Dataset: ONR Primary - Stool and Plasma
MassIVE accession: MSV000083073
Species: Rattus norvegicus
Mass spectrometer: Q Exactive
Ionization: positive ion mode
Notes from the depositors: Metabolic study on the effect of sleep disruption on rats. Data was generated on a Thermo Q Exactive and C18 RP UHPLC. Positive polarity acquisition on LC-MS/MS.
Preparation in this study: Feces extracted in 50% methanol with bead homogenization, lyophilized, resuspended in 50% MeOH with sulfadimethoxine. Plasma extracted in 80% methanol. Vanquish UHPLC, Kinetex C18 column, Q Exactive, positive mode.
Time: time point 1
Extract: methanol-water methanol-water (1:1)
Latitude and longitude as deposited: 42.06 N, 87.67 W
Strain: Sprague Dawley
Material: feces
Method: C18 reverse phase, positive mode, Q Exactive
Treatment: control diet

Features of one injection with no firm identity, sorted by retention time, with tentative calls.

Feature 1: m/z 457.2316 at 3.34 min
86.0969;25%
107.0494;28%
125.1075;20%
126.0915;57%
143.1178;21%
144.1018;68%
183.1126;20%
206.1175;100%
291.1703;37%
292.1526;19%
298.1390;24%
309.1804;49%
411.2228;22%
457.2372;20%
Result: Ion formula probably C25H33N2O6+. (p = 0.50).
Peaks: 86.0969 = C5H12N+; 107.0494 = C7H7O+; 125.1075 = C7H13N2+; 126.0915 = C7H12NO+; 143.1178 = C7H15N2O+; 144.1018 = C7H14NO2+; 183.1126 = C9H15N2O2+; 206.1175 = C12H16NO2+; 291.1703 = C16H23N2O3+ (loss of C9H10O3); 309.1804 = C16H25N2O4+ (loss of C9H8O2); 457.2372 = C25H33N2O6+ (precursor)
Ranked candidates for C25H32N2O6 [M+H]+: O=C(O)CCCN(CCCNC(=O)CCc1ccc(O)cc1)C(=O)CCc1ccc(O)cc1 (in silico) (0.12); something else (0.88)

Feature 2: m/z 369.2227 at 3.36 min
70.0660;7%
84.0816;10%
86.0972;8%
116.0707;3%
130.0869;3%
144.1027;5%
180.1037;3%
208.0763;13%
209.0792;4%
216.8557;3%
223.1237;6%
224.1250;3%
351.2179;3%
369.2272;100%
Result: Low-mass fragments fit 144.1027 C7H14NO2+, 130.0869 C6H12NO2+, 116.0707 C5H10NO2+. No formula scored well. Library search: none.

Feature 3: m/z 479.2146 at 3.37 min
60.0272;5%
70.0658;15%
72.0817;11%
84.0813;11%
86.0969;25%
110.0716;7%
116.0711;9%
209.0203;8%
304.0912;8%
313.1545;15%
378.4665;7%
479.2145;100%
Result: Low-mass fragments fit 116.0711 C5H10NO2+, 110.0716 C5H8N3+, 86.0969 C5H12N+, 84.0813 C5H10N+, 70.0658 C4H8N+. Formula candidates: C25H32N2NaO6+ (69% of fragment height). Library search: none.

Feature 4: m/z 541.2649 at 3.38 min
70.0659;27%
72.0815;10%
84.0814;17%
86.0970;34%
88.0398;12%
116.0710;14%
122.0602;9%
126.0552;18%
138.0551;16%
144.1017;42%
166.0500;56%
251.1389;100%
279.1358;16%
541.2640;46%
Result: Low-mass fragments fit 138.0551 C7H8NO2+, 126.0552 C6H8NO2+, 122.0602 C7H8NO+, 116.0710 C5H10NO2+, 88.0398 C3H6NO2+, 86.0970 C5H12N+, 84.0814 C5H10N+. No formula scored well. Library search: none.

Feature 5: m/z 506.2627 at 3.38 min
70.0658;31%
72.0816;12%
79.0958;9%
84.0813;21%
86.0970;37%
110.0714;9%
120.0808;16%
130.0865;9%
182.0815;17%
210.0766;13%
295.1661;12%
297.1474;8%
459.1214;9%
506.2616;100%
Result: Tentatively CC(=O)NCCCCN(CCCNC(=O)CCc1ccc(O)cc1)C(=O)CCc1ccc(O)cc1 (C27H37N3O5, [M+Na]+). Another ion of the same compound would help confirm this. (p = 0.51).
Peaks: 70.0658 = C4H8N+; 72.0816 = C4H10N+; 84.0813 = C5H10N+; 86.0970 = C5H12N+; 110.0714 = C5H8N3+; 120.0808 = C8H10N+; 130.0865 = C6H12NO2+; 182.0815 = C9H12NO3+; 210.0766 = C10H12NO4+; 295.1661 = C15H23N2O4+; 297.1474 = C17H22NaO3+; 506.2616 = C27H37N3NaO5+ (precursor)

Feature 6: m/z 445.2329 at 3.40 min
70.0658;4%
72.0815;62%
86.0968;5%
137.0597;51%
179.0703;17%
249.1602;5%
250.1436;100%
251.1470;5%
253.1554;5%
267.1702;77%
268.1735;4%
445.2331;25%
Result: Tentatively JBIR-94, COc1cc(CCC(=O)NCCCCNC(=O)CCc2ccc(O)c(OC)c2)ccc1O (C24H32N2O6, [M+H]+). (p = 0.70).
Peaks: 70.0658 = C4H8N+; 72.0815 = C4H10N+; 86.0968 = C5H12N+; 137.0597 = C8H9O2+; 179.0703 = C10H11O3+; 249.1602 = C14H21N2O2+ (loss of C10H12O4); 250.1436 = C14H20NO3+ (loss of C10H13NO3); 253.1554 = C13H21N2O3+ (loss of C11H12O3); 267.1702 = C14H23N2O3+ (loss of C10H10O3); 445.2331 = C24H33N2O6+ (precursor)
Ranked candidates for C24H32N2O6 [M+H]+: JBIR-94, COc1cc(CCC(=O)NCCCCNC(=O)CCc2ccc(O)c(OC)c2)ccc1O (0.70); something else (0.30)

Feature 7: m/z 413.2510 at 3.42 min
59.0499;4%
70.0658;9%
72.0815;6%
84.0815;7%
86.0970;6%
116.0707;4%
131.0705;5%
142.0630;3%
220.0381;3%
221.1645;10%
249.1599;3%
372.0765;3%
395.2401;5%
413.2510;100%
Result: Low-mass fragments fit 131.0705 C6H11O3+, 116.0707 C5H10NO2+, 86.0970 C5H12N+, 84.0815 C5H10N+, 72.0815 C4H10N+, 70.0658 C4H8N+. No formula scored well. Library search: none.

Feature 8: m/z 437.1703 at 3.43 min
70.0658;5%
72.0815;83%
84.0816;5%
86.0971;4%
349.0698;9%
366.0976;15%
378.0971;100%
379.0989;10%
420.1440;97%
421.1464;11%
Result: Ion formula probably C24H25N2O6+. (p = 0.82).
Peaks: 70.0658 = C4H8N+; 72.0815 = C4H10N+; 84.0816 = C5H10N+; 86.0971 = C5H12N+; 366.0976 = C20H16NO6+ (loss of C4H9N); 378.0971 = C21H16NO6+ (loss of C3H9N); 420.1440 = C24H22NO6+ (loss of NH3)
